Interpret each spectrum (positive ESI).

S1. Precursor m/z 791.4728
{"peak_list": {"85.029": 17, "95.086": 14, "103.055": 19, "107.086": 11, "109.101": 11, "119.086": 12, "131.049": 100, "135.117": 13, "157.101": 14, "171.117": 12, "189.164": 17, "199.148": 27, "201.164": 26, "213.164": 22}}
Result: Low-mass fragments fit 171.117 C13H15+, 157.101 C12H13+, 135.117 C10H15+, 119.086 C9H11+, 109.101 C8H13+, 107.086 C8H11+, 103.055 C8H7+, 95.086 C7H11+, 85.029 C4H5O2+. No confident formula. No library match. tR 321 s.

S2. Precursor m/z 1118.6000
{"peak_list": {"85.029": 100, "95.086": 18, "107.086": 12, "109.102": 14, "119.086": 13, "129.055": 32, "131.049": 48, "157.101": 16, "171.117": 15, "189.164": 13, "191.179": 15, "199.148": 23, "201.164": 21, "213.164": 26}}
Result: Low-mass fragments fit 171.117 C13H15+, 157.101 C12H13+, 129.055 C6H9O3+, 119.086 C9H11+, 109.102 C8H13+, 107.086 C8H11+, 95.086 C7H11+, 85.029 C4H5O2+. No confident formula. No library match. tR 321 s.

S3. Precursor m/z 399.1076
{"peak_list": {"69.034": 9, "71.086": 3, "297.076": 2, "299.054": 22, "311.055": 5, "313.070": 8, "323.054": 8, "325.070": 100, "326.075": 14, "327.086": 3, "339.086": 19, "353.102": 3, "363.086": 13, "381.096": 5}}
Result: Low-mass fragments fit 69.034 C4H5O+. No confident formula. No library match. tR 325 s.

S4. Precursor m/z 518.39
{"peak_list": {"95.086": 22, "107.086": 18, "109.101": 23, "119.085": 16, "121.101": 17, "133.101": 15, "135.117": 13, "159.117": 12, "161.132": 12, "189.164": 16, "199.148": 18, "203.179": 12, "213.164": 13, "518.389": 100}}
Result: Low-mass fragments fit 161.132 C12H17+, 159.117 C12H15+, 135.117 C10H15+, 133.101 C10H13+, 119.085 C9H11+, 109.101 C8H13+, 107.086 C8H11+, 95.086 C7H11+. No confident formula. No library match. tR 365 s.

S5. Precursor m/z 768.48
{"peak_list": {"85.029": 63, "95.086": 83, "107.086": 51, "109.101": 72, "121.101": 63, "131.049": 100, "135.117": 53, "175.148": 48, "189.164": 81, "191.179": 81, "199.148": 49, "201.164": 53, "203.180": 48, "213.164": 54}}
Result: Low-mass fragments fit 135.117 C10H15+, 109.101 C8H13+, 107.086 C8H11+, 95.086 C7H11+, 85.029 C4H5O2+. No confident formula. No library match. tR 313 s.

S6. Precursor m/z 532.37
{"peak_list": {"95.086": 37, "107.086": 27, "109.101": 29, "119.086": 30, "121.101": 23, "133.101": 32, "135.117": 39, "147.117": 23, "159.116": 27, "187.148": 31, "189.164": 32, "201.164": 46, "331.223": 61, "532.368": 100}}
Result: Low-mass fragments fit 147.117 C11H15+, 135.117 C10H15+, 133.101 C10H13+, 119.086 C9H11+, 109.101 C8H13+, 107.086 C8H11+, 95.086 C7H11+. No confident formula. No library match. tR 312 s.

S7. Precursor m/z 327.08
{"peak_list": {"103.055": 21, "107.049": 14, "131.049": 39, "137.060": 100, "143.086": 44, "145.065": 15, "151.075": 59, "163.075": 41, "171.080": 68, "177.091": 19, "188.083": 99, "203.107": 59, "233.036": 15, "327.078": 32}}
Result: Probably not a sample metabolite as such: calcium adduct ion, CaC11H19N4O3S+. (p = 0.53). tR 332 s.

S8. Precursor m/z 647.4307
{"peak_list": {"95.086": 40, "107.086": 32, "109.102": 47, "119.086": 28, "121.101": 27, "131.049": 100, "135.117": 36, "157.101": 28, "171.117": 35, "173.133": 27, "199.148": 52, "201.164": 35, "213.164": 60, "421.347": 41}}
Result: Low-mass fragments fit 173.133 C13H17+, 171.117 C13H15+, 157.101 C12H13+, 135.117 C10H15+, 119.086 C9H11+, 109.102 C8H13+, 107.086 C8H11+, 95.086 C7H11+. No confident formula. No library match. tR 326 s.

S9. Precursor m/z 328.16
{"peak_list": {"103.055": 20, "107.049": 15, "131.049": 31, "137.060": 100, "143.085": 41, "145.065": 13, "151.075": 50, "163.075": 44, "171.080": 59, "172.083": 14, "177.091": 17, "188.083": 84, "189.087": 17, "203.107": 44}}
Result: Low-mass fragments fit 107.049 C7H7O+, 103.055 C8H7+. No confident formula. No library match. tR 331 s.

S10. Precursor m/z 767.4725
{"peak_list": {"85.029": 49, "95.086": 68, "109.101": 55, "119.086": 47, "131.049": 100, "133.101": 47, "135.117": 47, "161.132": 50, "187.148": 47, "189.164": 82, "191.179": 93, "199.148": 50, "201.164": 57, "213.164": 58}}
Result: Low-mass fragments fit 135.117 C10H15+, 133.101 C10H13+, 119.086 C9H11+, 109.101 C8H13+, 95.086 C7H11+, 85.029 C4H5O2+. No confident formula. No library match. tR 329 s.

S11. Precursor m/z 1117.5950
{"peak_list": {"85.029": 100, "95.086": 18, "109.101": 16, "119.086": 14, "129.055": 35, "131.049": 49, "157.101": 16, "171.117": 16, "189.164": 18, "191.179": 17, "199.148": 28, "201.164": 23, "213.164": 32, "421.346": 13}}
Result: Low-mass fragments fit 171.117 C13H15+, 157.101 C12H13+, 129.055 C6H9O3+, 119.086 C9H11+, 109.101 C8H13+, 95.086 C7H11+, 85.029 C4H5O2+. No confident formula. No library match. tR 321 s.

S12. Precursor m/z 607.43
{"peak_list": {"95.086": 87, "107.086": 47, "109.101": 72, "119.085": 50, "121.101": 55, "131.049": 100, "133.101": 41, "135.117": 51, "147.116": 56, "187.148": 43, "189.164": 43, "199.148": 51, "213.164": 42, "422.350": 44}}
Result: Low-mass fragments fit 135.117 C10H15+, 133.101 C10H13+, 119.085 C9H11+, 109.101 C8H13+, 107.086 C8H11+, 95.086 C7H11+. No confident formula. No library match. tR 309 s.

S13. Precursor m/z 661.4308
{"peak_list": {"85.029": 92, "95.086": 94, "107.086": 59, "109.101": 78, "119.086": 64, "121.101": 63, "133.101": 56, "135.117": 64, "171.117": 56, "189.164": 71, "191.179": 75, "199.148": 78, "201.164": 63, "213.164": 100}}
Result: Low-mass fragments fit 171.117 C13H15+, 135.117 C10H15+, 133.101 C10H13+, 119.086 C9H11+, 109.101 C8H13+, 107.086 C8H11+, 95.086 C7H11+, 85.029 C4H5O2+. No confident formula. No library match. tR 327 s.

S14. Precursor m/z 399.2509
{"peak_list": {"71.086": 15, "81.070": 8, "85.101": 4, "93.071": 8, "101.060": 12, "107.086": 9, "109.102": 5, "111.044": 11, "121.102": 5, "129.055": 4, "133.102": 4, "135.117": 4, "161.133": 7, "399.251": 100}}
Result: Low-mass fragments fit 161.133 C12H17+, 135.117 C10H15+, 133.102 C10H13+, 129.055 C6H9O3+, 111.044 C6H7O2+, 109.102 C8H13+, 107.086 C8H11+, 101.060 C5H9O2+, 85.101 C6H13+, 81.070 C6H9+, 71.086 C5H11+. No confident formula. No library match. tR 317 s.

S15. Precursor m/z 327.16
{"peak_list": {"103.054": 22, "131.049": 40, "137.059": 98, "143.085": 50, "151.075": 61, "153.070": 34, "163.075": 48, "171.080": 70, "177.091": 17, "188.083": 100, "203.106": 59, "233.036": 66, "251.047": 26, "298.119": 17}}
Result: Probably not a sample metabolite as such: calcium adduct ion, CaC17H28O2Na+. (p = 0.51). tR 330 s.

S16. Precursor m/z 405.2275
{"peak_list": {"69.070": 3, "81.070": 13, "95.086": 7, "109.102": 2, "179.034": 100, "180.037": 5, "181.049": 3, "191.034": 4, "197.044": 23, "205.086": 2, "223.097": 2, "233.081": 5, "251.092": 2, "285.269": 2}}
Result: Low-mass fragments fit 95.086 C7H11+, 81.070 C6H9+. No confident formula. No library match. tR 361 s.

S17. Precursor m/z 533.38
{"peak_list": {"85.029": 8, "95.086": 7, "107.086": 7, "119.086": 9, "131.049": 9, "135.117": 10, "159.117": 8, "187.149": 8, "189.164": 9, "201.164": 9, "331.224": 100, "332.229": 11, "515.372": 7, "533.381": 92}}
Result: Low-mass fragments fit 159.117 C12H15+, 135.117 C10H15+, 119.086 C9H11+, 107.086 C8H11+, 95.086 C7H11+, 85.029 C4H5O2+. No confident formula. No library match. tR 313 s.

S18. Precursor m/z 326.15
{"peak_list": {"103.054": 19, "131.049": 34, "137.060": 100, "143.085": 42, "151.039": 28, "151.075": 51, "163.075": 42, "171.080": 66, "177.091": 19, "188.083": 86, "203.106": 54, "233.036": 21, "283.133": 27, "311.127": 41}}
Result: Low-mass fragments fit 151.039 C8H7O3+, 143.085 C11H11+, 103.054 C8H7+. No confident formula. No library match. tR 331 s.

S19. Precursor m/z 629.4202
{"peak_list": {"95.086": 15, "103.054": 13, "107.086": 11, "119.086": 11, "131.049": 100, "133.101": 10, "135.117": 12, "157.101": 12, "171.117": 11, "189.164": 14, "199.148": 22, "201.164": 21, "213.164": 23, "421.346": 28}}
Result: Low-mass fragments fit 171.117 C13H15+, 157.101 C12H13+, 135.117 C10H15+, 133.101 C10H13+, 119.086 C9H11+, 107.086 C8H11+, 103.054 C8H7+, 95.086 C7H11+. No confident formula. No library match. tR 320 s.

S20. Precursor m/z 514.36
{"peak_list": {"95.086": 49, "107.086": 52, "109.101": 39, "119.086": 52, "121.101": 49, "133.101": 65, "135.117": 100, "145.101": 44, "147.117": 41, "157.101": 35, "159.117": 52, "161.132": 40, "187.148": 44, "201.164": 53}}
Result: Best ion formula, uncertain: C32H49O5+. The selected precursor is its M+1 isotope peak. (p = 0.89). tR 312 s.

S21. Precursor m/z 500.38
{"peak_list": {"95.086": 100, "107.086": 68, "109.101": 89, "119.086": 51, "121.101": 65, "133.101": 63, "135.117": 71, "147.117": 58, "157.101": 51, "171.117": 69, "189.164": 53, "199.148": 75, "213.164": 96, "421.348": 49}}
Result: Best ion formula, uncertain: C32H51O4+. The selected precursor is its M+1 isotope peak. (p = 0.72). tR 329 s.

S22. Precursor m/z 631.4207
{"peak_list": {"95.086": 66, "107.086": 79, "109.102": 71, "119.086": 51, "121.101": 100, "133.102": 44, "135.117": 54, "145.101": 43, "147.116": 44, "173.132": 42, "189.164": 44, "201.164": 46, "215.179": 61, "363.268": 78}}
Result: Low-mass fragments fit 173.132 C13H17+, 145.101 C11H13+, 135.117 C10H15+, 133.102 C10H13+, 119.086 C9H11+, 109.102 C8H13+, 107.086 C8H11+, 95.086 C7H11+. No confident formula. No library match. tR 356 s.

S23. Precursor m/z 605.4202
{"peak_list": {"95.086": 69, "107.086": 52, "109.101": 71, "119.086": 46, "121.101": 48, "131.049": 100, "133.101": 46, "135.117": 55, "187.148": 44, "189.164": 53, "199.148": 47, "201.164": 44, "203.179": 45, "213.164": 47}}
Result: Low-mass fragments fit 135.117 C10H15+, 133.101 C10H13+, 119.086 C9H11+, 109.101 C8H13+, 107.086 C8H11+, 95.086 C7H11+. No confident formula. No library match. tR 313 s.

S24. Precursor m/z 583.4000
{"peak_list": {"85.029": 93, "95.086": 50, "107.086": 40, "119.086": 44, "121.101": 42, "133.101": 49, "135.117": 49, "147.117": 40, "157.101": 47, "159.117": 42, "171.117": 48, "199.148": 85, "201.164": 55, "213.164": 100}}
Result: Low-mass fragments fit 171.117 C13H15+, 159.117 C12H15+, 157.101 C12H13+, 147.117 C11H15+, 135.117 C10H15+, 133.101 C10H13+, 119.086 C9H11+, 107.086 C8H11+, 95.086 C7H11+, 85.029 C4H5O2+. No confident formula. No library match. tR 328 s.

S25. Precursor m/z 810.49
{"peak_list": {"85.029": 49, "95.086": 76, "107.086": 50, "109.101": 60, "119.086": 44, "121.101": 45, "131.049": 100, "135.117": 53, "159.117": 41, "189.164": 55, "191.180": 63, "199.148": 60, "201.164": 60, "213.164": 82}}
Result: Best ion formula, uncertain: C47H69O11+. The selected precursor is its M+1 isotope peak. (p = 0.82). tR 328 s.

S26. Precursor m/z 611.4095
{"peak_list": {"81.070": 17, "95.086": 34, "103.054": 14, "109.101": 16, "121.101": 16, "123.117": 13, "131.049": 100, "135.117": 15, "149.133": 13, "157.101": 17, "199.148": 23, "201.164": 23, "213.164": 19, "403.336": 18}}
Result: Low-mass fragments fit 157.101 C12H13+, 149.133 C11H17+, 135.117 C10H15+, 123.117 C9H15+, 109.101 C8H13+, 103.054 C8H7+, 95.086 C7H11+, 81.070 C6H9+. No confident formula. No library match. tR 327 s.

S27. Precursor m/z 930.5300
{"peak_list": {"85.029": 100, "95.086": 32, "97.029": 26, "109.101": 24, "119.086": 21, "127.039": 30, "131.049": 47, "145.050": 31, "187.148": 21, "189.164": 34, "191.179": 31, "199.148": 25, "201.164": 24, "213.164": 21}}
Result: Low-mass fragments fit 145.050 C6H9O4+, 127.039 C6H7O3+, 119.086 C9H11+, 109.101 C8H13+, 97.029 C5H5O2+, 95.086 C7H11+, 85.029 C4H5O2+. No confident formula. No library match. tR 314 s.

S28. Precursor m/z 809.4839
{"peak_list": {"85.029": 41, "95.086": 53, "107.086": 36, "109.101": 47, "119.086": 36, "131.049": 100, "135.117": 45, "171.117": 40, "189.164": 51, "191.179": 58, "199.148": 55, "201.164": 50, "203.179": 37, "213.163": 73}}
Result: Low-mass fragments fit 171.117 C13H15+, 135.117 C10H15+, 119.086 C9H11+, 109.101 C8H13+, 107.086 C8H11+, 95.086 C7H11+, 85.029 C4H5O2+. No confident formula. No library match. tR 327 s.

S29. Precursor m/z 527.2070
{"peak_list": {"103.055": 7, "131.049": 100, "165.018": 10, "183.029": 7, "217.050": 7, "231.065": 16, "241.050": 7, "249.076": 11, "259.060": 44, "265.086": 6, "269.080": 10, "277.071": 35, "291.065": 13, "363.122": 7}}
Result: Low-mass fragments fit 103.055 C8H7+. No confident formula. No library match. tR 352 s.

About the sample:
Organism: Euphorbiaceae
Instrument: Q-Exactive Plus
Preparation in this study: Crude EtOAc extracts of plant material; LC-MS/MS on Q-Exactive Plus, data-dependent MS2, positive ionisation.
Method: Q-Exactive Plus, ddMS2, positive mode
Setting: New Caledonia
Extract: ethyl acetate
Material: plant crude extract
Study: New Caledonian Euphorbiaceae part2
